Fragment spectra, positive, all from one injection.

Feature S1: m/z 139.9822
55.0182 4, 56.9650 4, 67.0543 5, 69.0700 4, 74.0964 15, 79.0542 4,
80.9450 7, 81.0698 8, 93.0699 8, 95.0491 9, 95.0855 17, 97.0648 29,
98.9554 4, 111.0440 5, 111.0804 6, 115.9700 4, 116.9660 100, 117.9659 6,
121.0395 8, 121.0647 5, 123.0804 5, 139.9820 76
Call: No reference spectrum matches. No formula scored well. RT 1.3 min.

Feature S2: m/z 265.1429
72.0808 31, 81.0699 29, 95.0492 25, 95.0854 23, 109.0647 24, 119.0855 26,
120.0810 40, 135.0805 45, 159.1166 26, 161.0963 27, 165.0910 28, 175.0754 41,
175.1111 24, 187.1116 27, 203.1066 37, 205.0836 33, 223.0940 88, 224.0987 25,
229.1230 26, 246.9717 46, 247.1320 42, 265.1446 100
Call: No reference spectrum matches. No formula scored well. Neutral losses: H2O to 247.1320, 2 H2O to 229.1230, C6H10O4 to 119.0855. Fragments with one fitting formula: 159.1166 C12H15+, 135.0805 C9H11O+, 120.0810 C8H10N+, 119.0855 C9H11+, 109.0647 C7H9O+, 95.0854 C7H11+, 95.0492 C6H7O+, 81.0699 C6H9+, 72.0808 C4H10N+. Possible markers: 120.0810 (phenylalanine immonium). RT 1.3 min.

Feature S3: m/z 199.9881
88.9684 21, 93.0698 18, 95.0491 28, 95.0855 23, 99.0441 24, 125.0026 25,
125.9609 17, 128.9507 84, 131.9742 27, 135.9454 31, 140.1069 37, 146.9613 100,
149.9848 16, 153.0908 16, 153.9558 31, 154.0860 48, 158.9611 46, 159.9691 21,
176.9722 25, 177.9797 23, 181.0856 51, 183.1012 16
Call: Reads as iron adduct ion (FeC5H8N2O3+). RT 1.2 min.

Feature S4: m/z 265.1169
72.0808 6 C4H10N+, 93.0699 4 C7H9+, 95.0491 4 C6H7O+, 116.9661 4, 119.0854 4 C9H11+, 120.0808 7 C8H10N+,
130.0498 3 C5H8NO3+, 135.0805 7 C9H11O+, 159.0803 4 C11H11O+, 159.1168 4 C12H15+, 161.0960 4 C11H13O+, 165.0909 4 C10H13O2+,
175.0752 6 C11H11O2+ (loss of C2H6N2O2), 187.1119 5, 201.1277 4, 203.1063 5, 205.0828 3, 223.0940 15,
229.1232 4, 246.9720 8, 247.1333 8, 265.1169 100 C13H17N2O4+ precursor
Call: Tentative composition C13H17N2O4+. This scan alone may not settle the call. RT 1.4 min.
Ranked candidates for C13H16N2O4 [M+H]+: Phenylacetylglutamine, NC(=O)CCC(NC(=O)Cc1ccccc1)C(=O)O 0.35 | other 0.65

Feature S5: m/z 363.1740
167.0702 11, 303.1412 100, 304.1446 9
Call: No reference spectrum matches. Ranked ion formulas (unconfirmed): C19H27N2O3S+ 0.14. RT 1.3 min.

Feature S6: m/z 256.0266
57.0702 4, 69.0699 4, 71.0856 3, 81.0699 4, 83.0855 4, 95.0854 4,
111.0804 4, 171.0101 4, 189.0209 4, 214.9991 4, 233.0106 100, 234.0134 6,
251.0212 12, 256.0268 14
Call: Reads as iron adduct ion (FeC9H14NO4+). RT 1.3 min.

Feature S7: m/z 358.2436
57.0338 18 C3H5O+, 70.0653 23, 72.0809 15, 74.0965 7, 86.0963 13, 87.0441 100 C4H7O2+,
89.0596 97 C4H9O2+, 95.0855 13 C7H11+, 101.0597 39 C5H9O2+, 103.0389 14 C4H7O3+, 133.0857 68 C6H13O3+, 140.0684 20,
145.0859 35 C7H13O3+, 151.0963 12 C6H15O4+, 175.0964 42 C8H15O4+, 177.1127 7 C8H17O4+, 185.0806 34 C9H13O4+, 257.0686 7,
263.1489 17 C12H23O6+ (loss of C3H13NO2), 268.0716 7, 297.1420 33, 313.1853 87 C13H29O8+ (loss of C2H7N)
Call: Tentative composition C15H36NO8+. RT 1.2 min.

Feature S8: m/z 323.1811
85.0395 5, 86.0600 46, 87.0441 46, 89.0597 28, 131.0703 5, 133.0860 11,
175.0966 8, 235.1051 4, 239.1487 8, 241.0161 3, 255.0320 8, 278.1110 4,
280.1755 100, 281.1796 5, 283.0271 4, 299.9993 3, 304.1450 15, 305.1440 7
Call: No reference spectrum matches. Ranked ion formulas (unconfirmed): C13H27N2O7+ 0.30. Neutral losses: HNCO to 280.1755. Fragments with one fitting formula: 133.0860 C6H13O3+, 89.0597 C4H9O2+, 87.0441 C4H7O2+, 86.0600 C4H8NO+. Possible markers: 89.0597 (polyethylene glycol unit). RT 1.3 min.

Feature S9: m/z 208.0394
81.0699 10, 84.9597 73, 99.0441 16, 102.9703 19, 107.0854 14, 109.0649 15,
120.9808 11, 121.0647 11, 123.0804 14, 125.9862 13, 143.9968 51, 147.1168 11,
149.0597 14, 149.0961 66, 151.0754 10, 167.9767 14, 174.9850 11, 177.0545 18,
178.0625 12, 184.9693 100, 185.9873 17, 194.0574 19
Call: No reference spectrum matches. No formula scored well. RT 1.3 min.

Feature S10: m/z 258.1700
61.0399 31, 81.0697 32 C6H9+, 95.0491 55 C6H7O+, 95.0854 50 C7H11+, 99.0439 45 C5H7O2+, 109.0649 34 C7H9O+,
111.0804 83 C7H11O+, 121.0646 34 C8H9O+, 130.0499 49 C5H8NO3+, 135.0802 32 C9H11O+, 139.0753 100 C8H11O2+, 140.0686 31,
147.0760 32, 153.0908 39 C9H13O2+, 167.0703 44, 181.0853 35 C10H13O3+ (loss of C3H11NO), 197.1168 54 C11H17O3+ (loss of C2H7NO), 217.9897 42,
223.0974 35, 234.9517 81, 241.1049 41, 258.1699 54 C13H24NO4+ precursor
Call: Tentative composition C13H24NO4+. RT 1.3 min.

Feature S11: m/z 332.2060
70.0653 3, 86.0965 3, 87.0441 8 C4H7O2+, 89.0598 4, 105.0335 6 C7H5O+, 113.0599 4,
123.0439 3, 137.0598 57 C8H9O2+, 139.0390 5 C7H7O3+, 149.0235 4, 149.0597 100 C9H9O2+, 150.0630 8,
153.0546 3, 167.0702 68 C9H11O3+, 213.1119 3, 273.1307 5, 288.0999 5, 297.0968 4,
308.9000 5
Call: Tentative composition C16H30NO6+. This scan alone may not settle the call. RT 1.2 min.

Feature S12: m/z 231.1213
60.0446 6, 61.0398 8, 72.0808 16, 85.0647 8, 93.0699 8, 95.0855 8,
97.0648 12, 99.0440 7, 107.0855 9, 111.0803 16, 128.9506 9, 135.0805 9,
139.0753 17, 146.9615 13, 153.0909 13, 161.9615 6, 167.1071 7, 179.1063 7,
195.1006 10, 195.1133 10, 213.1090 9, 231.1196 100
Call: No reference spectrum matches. No formula scored well. Neutral losses: 2 H2O to 195.1006, C6H10O4 to 85.0647. Fragments with one fitting formula: 167.1071 C10H15O2+, 111.0803 C7H11O+, 107.0855 C8H11+, 99.0440 C5H7O2+, 97.0648 C6H9O+, 95.0855 C7H11+, 93.0699 C7H9+, 85.0647 C5H9O+, 72.0808 C4H10N+, 60.0446 C2H6NO+. RT 1.2 min.

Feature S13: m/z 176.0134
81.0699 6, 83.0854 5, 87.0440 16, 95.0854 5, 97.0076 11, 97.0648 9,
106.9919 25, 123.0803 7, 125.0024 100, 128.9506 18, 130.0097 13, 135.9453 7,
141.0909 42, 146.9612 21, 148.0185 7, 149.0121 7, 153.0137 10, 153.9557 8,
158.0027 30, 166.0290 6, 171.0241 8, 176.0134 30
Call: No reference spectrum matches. No formula scored well. Neutral losses: H2O to 158.0027. RT 1.3 min.

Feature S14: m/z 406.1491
87.0441 5 C4H7O2+, 104.0705 24 C4H10NO2+, 123.0440 10 C7H7O2+, 137.0600 4 C8H9O2+, 139.0392 9 C7H7O3+, 147.0441 4,
151.0389 38 C8H7O3+, 163.0393 5 C9H7O3+, 165.0545 6 C9H9O3+, 181.0494 7 C9H9O4+, 193.0495 4, 278.1141 4,
285.0767 4, 303.0861 100 C16H15O6+, 304.0896 11, 345.1628 5, 347.1673 53
Call: C20H24NO8+; most likely C20H23NO8 as [M+H]+. No structure assigned. RT 1.3 min.
Ranked candidates for C20H23NO8 [M+H]+: O=C(O)CCCNCc1c(O)cc(O)c2c1OC(c1ccc(O)c(O)c1)C(O)C2 (in silico) 0.14 | other 0.86

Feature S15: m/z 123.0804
53.0389 3 C4H5+ (loss of C4H6O), 55.0181 2, 55.0545 3 C4H7+ (loss of C4H4O), 67.0543 28 C5H7+ (loss of C3H4O), 79.0179 3 C5H3O+ (loss of C3H8), 79.0542 13 C6H7+ (loss of C2H4O),
80.0494 14, 81.0335 2, 81.0698 29 C6H9+ (loss of C2H2O), 88.0232 3, 93.0698 7 C7H9+ (loss of CH2O), 95.0491 58 C6H7O+ (loss of C2H4),
95.0855 43 C7H11+ (loss of CO), 96.0443 17, 96.0524 3, 96.0807 2, 96.0887 2, 105.0334 4,
105.0698 6 C8H9+ (loss of H2O), 112.0397 2, 123.0802 100 C8H11O+ precursor
Call: C8H11O+; most likely C8H10O as [M+H]+. No structure assigned. RT 1.2 min.
Ranked candidates for C8H10O [M+H]+: 4-Ethylphenol, CCc1ccc(O)cc1 0.06 | 2-Phenylethanol, OCCc1ccccc1 0.03 | 2-Ethylphenol, CCc1ccccc1O 0.03 | other 0.88

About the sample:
Source given for the study: built environment
Mass spectrometer: Q Exactive
Study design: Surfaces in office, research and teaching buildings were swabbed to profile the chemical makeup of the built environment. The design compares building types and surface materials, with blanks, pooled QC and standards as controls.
This injection: extract: 50% ethanol; setting: teaching building; material: metal surface swab; method: C18 positive ESI Q Exactive Plus; surface location: stair_handrail
Dataset: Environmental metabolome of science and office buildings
Tags: built environment
